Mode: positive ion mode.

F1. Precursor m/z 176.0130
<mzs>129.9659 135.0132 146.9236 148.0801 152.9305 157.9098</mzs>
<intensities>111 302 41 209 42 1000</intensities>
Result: Likely inorganic or metal-containing ion. RT = 431 s CE 35.

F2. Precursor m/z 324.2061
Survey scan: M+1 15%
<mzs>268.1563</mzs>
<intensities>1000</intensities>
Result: Tentative composition C20H26N3O+. This scan alone may not settle the call. RT = 455 s CE 35.
Peak formulas, by exact mass: 268.1563 C17H20N2O+•

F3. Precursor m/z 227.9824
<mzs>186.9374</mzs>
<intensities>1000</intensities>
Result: Likely inorganic or metal-containing ion. This scan alone may not settle the call. RT = 417 s CE 35.

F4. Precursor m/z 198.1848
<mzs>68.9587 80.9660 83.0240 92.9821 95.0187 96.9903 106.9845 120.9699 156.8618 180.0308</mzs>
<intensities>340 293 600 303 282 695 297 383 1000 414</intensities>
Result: Tentative composition C12H24NO+. Some main peaks are unassigned, so the spectrum may be mixed. RT = 426 s CE 35.

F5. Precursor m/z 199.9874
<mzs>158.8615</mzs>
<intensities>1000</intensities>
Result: Likely inorganic or metal-containing ion. This scan alone may not settle the call. RT = 439 s CE 35.

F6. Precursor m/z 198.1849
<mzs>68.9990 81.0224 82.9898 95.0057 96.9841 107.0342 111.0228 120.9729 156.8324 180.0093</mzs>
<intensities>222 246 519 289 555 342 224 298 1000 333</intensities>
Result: Tentative composition C12H24NO+. Some main peaks are unassigned, so the spectrum may be mixed. RT = 376 s CE 35.

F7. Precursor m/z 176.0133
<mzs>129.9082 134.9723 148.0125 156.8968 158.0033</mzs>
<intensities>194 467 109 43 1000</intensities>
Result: Likely inorganic or metal-containing ion. This scan alone may not settle the call. RT = 388 s CE 35.

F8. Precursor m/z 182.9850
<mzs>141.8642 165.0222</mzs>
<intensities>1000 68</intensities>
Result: Likely inorganic or metal-containing ion. This scan alone may not settle the call. RT = 404 s CE 35.

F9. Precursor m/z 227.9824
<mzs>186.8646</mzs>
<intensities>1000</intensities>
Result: Likely inorganic or metal-containing ion. This scan alone may not settle the call. RT = 394 s CE 35.

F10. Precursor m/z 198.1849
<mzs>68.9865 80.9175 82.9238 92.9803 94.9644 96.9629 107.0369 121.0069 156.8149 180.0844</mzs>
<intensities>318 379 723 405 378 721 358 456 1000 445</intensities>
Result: Tentative composition C12H24NO+. Some main peaks are unassigned, so the spectrum may be mixed. RT = 451 s CE 35.

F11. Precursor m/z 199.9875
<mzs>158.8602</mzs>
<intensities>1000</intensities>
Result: Likely inorganic or metal-containing ion. This scan alone may not settle the call. RT = 412 s CE 35.

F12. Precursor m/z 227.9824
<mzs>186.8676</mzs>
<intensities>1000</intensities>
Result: Likely inorganic or metal-containing ion. This scan alone may not settle the call. RT = 442 s CE 35.

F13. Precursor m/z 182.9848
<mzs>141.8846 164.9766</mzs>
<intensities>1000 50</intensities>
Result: Likely inorganic or metal-containing ion. This scan alone may not settle the call. The spectrum may be mixed. RT = 440 s CE 35.

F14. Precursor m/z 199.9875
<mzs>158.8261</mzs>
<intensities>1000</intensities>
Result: Likely inorganic or metal-containing ion. This scan alone may not settle the call. RT = 437 s CE 35.

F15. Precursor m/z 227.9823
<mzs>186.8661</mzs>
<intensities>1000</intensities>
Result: Likely inorganic or metal-containing ion. This scan alone may not settle the call. RT = 367 s CE 35.

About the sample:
Listed for the study as a whole: Petroselinum crispum, blank sample
Acquired on: LTQ-FT (Thermo Fisher Scientific)
This injection: cultivar: Paramount; tissue: shoot; treatment: cultivation shelf grown; organism: Petroselinum crispum
Study: LC-MS analysis of parsley
